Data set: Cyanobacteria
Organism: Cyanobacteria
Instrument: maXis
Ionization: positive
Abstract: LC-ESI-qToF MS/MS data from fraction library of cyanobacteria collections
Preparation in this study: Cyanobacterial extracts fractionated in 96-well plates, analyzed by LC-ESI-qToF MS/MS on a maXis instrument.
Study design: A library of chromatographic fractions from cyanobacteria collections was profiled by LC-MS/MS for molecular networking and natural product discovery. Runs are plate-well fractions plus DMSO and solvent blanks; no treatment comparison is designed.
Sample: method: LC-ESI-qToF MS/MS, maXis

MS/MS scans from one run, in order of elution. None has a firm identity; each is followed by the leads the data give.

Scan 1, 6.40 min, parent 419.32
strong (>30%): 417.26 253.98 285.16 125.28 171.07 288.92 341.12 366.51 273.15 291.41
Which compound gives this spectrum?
Best ion formula, uncertain: C24H44NaO4+. Another ion of the same compound would help confirm this.

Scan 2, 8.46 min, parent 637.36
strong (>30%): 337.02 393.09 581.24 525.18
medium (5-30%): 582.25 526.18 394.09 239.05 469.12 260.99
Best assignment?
Best ion formula, uncertain: C33H53N2O8S+. The call may need more than this one scan.

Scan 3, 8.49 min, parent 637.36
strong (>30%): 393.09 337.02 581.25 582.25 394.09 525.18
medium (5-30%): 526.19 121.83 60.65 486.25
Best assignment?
Best ion formula, uncertain: C33H53N2O8S+. The call may need more than this one scan.

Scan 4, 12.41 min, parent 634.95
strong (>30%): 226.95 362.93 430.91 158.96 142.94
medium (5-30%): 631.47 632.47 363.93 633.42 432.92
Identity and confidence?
Likely inorganic or metal-containing ion. A better scan would help confirm this.
